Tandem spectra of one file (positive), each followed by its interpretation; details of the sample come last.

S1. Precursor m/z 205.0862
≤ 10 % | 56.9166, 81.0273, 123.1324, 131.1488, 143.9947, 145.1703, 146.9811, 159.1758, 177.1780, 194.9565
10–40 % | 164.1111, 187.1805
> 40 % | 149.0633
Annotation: Ion formula probably C12H13O3+. A better scan would help confirm this. Some main peaks are unassigned, so the spectrum may be mixed. Retention time: 24.5 min.

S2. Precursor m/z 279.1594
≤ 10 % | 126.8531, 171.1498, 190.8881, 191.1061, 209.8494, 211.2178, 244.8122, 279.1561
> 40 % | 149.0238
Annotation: Ion C16H23O4+, likely [M+H]+ of C16H22O4; structure open. Class: Benzene and substituted derivatives. Retention time: 24.6 min.
Fragment ions: 149.0238 C8H5O3+ (loss of C8H18O)
Chance of each structure for C16H22O4 [M+H]+: Dibutyl phthalate, CCCCOC(=O)c1ccccc1C(=O)OCCCC (0.30); Diisobutyl phthalate, CC(C)COC(=O)c1ccccc1C(=O)OCC(C)C (0.08); Octyl hydrogen phthalate, CCCCCCCCOC(=O)c1ccccc1C(=O)O (0.07); something else (0.55)

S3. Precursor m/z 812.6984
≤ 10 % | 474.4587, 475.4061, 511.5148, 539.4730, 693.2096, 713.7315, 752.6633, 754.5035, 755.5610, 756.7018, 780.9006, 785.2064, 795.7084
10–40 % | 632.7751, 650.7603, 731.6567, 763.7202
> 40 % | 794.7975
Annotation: Ion formula probably C48H94NO8+. Some main peaks are unassigned, so the spectrum may be mixed. Retention time: 24.4 min.

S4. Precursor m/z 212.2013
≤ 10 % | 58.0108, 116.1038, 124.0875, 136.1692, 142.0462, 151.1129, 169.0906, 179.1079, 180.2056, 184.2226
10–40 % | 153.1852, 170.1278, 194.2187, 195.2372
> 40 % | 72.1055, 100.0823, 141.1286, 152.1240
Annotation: Ion formula probably C13H26NO+. Some main peaks are unassigned, so the spectrum may be mixed. Retention time: 25.2 min.

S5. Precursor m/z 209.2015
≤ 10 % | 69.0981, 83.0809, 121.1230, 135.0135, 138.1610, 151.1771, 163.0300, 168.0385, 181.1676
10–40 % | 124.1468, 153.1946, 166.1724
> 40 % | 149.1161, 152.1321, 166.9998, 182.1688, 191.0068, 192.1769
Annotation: Ion formula probably C13H25N2+. A better scan would help confirm this. Retention time: 24.9 min.

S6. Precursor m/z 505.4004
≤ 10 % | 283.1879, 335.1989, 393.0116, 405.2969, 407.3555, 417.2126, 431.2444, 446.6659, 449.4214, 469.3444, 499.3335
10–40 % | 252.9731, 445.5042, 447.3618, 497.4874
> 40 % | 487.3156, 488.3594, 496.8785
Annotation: Ion formula probably C30H53N2O4+. A better scan would help confirm this. Retention time: 24.8 min.

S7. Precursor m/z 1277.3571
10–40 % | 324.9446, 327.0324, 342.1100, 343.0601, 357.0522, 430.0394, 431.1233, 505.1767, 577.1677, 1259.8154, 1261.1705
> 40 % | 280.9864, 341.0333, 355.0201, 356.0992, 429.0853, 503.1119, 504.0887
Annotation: Reads as siloxane background ion. A better scan would help confirm this. Retention time: 26.1 min.

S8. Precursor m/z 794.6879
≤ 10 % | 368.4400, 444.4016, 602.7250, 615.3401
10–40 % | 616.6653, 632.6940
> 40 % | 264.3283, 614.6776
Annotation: The ion is C48H92NO7+. A better scan would help confirm this. Retention time: 24.3 min.

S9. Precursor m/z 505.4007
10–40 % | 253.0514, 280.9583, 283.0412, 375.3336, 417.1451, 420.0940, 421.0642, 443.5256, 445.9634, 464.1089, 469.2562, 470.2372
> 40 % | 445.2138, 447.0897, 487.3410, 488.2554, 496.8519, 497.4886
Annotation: Ion formula probably C30H53N2O4+. A better scan would help confirm this. Retention time: 25.3 min.

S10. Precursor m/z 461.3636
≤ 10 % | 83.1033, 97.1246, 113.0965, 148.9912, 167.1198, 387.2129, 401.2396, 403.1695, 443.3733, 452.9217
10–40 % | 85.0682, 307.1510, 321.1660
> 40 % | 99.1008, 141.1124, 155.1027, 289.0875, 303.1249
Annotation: The ion is C29H49O4+. A better scan would help confirm this. Some main peaks are unassigned, so the spectrum may be mixed. Retention time: 25.2 min.

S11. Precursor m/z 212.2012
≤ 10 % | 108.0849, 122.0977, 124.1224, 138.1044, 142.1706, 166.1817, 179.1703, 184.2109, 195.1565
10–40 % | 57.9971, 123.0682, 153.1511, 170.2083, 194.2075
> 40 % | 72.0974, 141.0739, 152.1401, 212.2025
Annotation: Ion formula probably C13H26NO+. Some main peaks are unassigned, so the spectrum may be mixed. Retention time: 25.6 min.

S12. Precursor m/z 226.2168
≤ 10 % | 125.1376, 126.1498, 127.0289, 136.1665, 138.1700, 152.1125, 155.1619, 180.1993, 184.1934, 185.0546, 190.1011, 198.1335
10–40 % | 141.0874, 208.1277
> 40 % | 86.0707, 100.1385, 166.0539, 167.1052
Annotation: Ion formula probably C14H28NO+. A better scan would help confirm this. Some main peaks are unassigned, so the spectrum may be mixed. Retention time: 24.7 min.

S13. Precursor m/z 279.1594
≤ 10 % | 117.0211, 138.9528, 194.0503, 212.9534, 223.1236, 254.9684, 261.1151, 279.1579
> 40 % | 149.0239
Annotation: Ion C16H23O4+, likely [M+H]+ of C16H22O4; structure open. Class: Benzene and substituted derivatives. Retention time: 25.1 min.
Fragment ions: 149.0239 C8H5O3+ (loss of C8H18O); 279.1579 C16H23O4+ (precursor)
Chance of each structure for C16H22O4 [M+H]+: Diisobutyl phthalate, CC(C)COC(=O)c1ccccc1C(=O)OCC(C)C (0.30); Dibutyl phthalate, CCCCOC(=O)c1ccccc1C(=O)OCCCC (0.07); Octyl hydrogen phthalate, CCCCCCCCOC(=O)c1ccccc1C(=O)O (0.07); something else (0.56)

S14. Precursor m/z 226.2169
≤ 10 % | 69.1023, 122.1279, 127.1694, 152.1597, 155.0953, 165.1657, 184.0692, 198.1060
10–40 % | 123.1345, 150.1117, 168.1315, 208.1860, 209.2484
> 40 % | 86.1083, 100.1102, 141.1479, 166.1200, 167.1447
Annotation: Ion formula probably C14H28NO+. A better scan would help confirm this. Retention time: 25.4 min.

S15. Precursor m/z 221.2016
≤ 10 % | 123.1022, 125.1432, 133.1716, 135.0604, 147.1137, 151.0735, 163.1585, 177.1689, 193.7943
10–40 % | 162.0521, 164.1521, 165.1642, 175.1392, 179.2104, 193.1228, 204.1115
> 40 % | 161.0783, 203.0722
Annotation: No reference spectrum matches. No formula scored well. By mass alone: 165.1642 C12H21+. Retention time: 25.3 min.

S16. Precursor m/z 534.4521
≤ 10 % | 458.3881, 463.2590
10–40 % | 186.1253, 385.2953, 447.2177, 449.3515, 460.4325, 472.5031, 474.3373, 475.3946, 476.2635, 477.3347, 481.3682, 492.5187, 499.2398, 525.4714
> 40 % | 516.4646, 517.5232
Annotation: Ion formula probably C33H60NO4+. A better scan would help confirm this. Retention time: 25.3 min.

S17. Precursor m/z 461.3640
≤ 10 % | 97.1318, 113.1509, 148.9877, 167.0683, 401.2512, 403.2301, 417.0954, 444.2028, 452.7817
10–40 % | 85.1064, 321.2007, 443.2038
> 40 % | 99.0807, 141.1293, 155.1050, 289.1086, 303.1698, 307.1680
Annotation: The ion is C29H49O4+. A better scan would help confirm this. Some main peaks are unassigned, so the spectrum may be mixed. Retention time: 25.9 min.

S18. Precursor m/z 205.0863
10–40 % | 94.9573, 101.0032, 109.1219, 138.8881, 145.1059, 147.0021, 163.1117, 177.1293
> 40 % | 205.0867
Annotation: Ion formula probably C12H13O3+. A better scan would help confirm this. Retention time: 25.5 min.

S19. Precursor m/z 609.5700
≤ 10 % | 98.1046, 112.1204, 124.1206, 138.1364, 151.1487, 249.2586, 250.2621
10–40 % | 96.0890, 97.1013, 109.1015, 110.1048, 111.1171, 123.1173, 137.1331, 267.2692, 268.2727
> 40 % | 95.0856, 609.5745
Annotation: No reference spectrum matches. No formula scored well. By mass alone: 151.1487 C11H19+, 137.1331 C10H17+, 123.1173 C9H15+, 111.1171 C8H15+, 109.1015 C8H13+, 97.1013 C7H13+, 95.0856 C7H11+. Retention time: 24.9 min.

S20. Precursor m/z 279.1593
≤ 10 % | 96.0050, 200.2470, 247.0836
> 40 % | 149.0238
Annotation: Ion C16H23O4+, likely [M+H]+ of C16H22O4; structure open. Class: Benzene and substituted derivatives. Retention time: 25.8 min.
Fragment ions: 149.0238 C8H5O3+ (loss of C8H18O)
Chance of each structure for C16H22O4 [M+H]+: Octyl hydrogen phthalate, CCCCCCCCOC(=O)c1ccccc1C(=O)O (0.26); Dibutyl phthalate, CCCCOC(=O)c1ccccc1C(=O)OCCCC (0.07); Diisobutyl phthalate, CC(C)COC(=O)c1ccccc1C(=O)OCC(C)C (0.07); something else (0.60)

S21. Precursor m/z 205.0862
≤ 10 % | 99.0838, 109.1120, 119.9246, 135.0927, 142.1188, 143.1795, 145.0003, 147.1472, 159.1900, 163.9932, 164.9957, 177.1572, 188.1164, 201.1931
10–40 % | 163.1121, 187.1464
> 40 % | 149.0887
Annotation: Ion formula probably C12H13O3+. A better scan would help confirm this. Some main peaks are unassigned, so the spectrum may be mixed. Retention time: 26.0 min.

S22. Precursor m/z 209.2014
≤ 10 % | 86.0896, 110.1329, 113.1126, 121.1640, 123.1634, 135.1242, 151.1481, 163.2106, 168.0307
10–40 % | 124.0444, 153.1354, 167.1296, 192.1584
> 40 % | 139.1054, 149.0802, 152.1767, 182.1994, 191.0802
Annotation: The ion is C13H25N2+. A better scan would help confirm this. Retention time: 24.2 min.

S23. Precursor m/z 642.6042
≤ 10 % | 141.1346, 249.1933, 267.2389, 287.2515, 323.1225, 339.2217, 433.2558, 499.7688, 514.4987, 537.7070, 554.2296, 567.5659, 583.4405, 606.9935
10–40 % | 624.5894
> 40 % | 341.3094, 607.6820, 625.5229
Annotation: Ion formula probably C39H80NO5+. Retention time: 24.9 min.

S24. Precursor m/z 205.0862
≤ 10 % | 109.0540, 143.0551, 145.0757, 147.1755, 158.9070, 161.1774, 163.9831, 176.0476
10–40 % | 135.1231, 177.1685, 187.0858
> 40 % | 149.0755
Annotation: Ion formula probably C12H13O3+. A better scan would help confirm this. Some main peaks are unassigned, so the spectrum may be mixed. Retention time: 24.9 min.

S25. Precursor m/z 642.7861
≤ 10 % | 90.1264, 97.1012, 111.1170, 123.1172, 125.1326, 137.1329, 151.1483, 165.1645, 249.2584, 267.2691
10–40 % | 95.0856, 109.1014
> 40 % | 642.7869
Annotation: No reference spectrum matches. No formula scored well. By mass alone: 151.1483 C11H19+, 137.1329 C10H17+, 125.1326 C9H17+, 123.1172 C9H15+, 111.1170 C8H15+, 109.1014 C8H13+, 97.1012 C7H13+, 95.0856 C7H11+. Retention time: 24.8 min.

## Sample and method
Acquired on: LTQ Velos ETD
Run type: pooled QC
Method: LC-MS/MS lipidomics, positive mode
Study: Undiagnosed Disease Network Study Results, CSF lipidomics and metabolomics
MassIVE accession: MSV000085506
